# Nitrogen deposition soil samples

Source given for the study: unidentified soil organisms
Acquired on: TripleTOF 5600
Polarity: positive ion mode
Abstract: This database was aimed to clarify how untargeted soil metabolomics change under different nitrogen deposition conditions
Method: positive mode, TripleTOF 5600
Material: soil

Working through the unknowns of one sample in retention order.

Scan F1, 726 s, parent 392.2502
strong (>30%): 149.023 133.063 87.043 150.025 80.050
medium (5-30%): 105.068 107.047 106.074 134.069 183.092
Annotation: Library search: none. No formula scored well. Small ions: 87.043 C4H7O2+, 80.050 C5H6N+.

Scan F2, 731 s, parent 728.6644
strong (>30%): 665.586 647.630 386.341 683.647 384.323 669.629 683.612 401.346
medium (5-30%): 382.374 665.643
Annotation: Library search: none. No formula scored well. Losses from the precursor: CH3NO to 683.647, C2H7N to 683.612.

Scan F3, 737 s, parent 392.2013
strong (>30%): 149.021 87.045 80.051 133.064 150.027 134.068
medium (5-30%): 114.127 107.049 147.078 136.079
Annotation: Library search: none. No formula scored well. Small ions: 114.127 C7H16N+, 87.045 C4H7O2+.

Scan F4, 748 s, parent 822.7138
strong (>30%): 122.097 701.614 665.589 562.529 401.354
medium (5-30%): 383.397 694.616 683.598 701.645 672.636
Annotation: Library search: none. No formula scored well. Small ions: 122.097 C8H12N+.

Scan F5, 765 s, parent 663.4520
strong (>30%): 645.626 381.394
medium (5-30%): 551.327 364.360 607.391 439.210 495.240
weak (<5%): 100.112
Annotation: Ion formula probably C42H64O4P+. This ion alone may not settle the call.

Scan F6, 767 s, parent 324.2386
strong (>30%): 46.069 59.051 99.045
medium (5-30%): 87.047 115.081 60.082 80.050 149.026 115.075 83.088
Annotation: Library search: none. No formula scored well. Small ions: 80.050 C5H6N+, 60.082 C3H10N+.

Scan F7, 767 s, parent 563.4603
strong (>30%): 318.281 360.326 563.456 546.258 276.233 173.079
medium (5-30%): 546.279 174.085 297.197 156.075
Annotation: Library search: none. No formula scored well.

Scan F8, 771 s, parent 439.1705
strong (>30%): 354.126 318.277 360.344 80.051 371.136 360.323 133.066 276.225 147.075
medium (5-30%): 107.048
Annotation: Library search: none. No formula scored well. Small ions: 80.051 C5H6N+.

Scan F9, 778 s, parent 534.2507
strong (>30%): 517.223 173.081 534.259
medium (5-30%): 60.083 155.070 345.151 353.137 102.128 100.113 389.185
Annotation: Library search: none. Formula candidates: C31H36NO7+ 0.36; C28H37FNO8+ 0.14. Losses from the precursor: NH3 to 517.223. Small ions: 102.128 C6H16N+, 100.113 C6H14N+.

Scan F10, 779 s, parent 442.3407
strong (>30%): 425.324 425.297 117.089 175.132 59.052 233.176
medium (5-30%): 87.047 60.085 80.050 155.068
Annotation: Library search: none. No formula scored well. Small ions: 80.050 C5H6N+.

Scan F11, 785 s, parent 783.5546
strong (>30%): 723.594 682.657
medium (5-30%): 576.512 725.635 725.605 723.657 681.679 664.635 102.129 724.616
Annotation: The ion is C50H72N4NaO2+. This ion alone may not settle the call. Some main peaks are unassigned, so the spectrum may be mixed.

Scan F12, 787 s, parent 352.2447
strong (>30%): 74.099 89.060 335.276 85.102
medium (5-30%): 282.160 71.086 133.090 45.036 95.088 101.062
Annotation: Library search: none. No formula scored well. Small ions: 89.060 C4H9O2+, 85.102 C6H13+, 71.086 C5H11+. Possible markers: 89.060 (polyethylene glycol unit).

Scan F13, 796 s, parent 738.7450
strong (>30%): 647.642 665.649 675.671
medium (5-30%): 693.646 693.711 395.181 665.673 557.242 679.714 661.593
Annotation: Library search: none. Formula candidates: C51H96NO+ 0.11.

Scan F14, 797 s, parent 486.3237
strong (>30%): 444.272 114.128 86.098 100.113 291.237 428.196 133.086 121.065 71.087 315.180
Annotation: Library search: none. No formula scored well. Small ions: 114.128 C7H16N+, 100.113 C6H14N+, 86.098 C5H12N+, 71.087 C5H11+. Possible markers: 86.098 (leucine or isoleucine immonium).

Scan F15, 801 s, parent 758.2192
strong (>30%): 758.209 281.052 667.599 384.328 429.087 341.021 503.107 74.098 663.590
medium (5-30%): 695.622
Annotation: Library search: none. No formula scored well. Small ions: 74.098 C4H12N+.

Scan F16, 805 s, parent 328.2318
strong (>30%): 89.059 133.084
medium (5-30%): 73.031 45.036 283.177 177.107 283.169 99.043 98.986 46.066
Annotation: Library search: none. No formula scored well. Small ions: 89.059 C4H9O2+, 46.066 C2H8N+. Possible markers: 89.059 (polyethylene glycol unit).

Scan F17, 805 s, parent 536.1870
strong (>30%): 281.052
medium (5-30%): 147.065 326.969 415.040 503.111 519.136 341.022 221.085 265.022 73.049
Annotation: Reads as siloxane background ion. Estimated probability 0.95.

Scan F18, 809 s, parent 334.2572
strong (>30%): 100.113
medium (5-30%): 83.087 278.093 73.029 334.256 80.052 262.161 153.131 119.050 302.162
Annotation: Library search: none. Formula candidates: C21H36NS+ 0.27; C17H36NO5+ 0.21. Small ions: 100.113 C6H14N+, 83.087 C6H11+, 73.029 C3H5O2+.

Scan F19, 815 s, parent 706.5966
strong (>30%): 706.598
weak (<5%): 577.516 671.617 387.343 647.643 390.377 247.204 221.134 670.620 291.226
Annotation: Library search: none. No formula scored well. Losses from the precursor: HCl to 670.620.

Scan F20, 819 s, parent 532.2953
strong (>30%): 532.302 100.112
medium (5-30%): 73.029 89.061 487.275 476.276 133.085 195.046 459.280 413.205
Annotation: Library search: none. No formula scored well. Losses from the precursor: CH3NO to 487.275. Small ions: 100.112 C6H14N+, 89.061 C4H9O2+, 73.029 C3H5O2+. Possible markers: 89.061 (polyethylene glycol unit).

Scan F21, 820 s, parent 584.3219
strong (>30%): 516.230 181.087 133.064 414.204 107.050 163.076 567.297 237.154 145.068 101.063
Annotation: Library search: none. No formula scored well. Losses from the precursor: NH3 to 567.297. Small ions: 107.050 C7H7O+.

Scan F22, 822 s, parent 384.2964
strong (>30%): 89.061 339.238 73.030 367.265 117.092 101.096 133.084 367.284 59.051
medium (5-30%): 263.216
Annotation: Likely formula C18H38O7 ([M+NH4]+, ion C18H42NO7+). Likely class: Organooxygen compounds. Estimated probability 0.78.
Ranked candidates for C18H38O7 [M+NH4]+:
  CCCCOCCOCCOCCOCCOCCOCCOCC 0.34
  something else 0.66

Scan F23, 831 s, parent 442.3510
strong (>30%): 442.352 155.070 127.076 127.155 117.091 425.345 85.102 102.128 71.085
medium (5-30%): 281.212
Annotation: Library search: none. No formula scored well. Small ions: 102.128 C6H16N+, 85.102 C6H13+, 71.085 C5H11+.

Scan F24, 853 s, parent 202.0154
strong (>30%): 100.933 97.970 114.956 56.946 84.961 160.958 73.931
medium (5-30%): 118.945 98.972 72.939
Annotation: Reads as inorganic or metal-containing ion. Estimated probability 0.80.

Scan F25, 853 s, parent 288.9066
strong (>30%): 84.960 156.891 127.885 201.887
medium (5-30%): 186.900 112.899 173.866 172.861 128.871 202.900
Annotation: Reads as inorganic or metal-containing ion. Estimated probability 0.80.
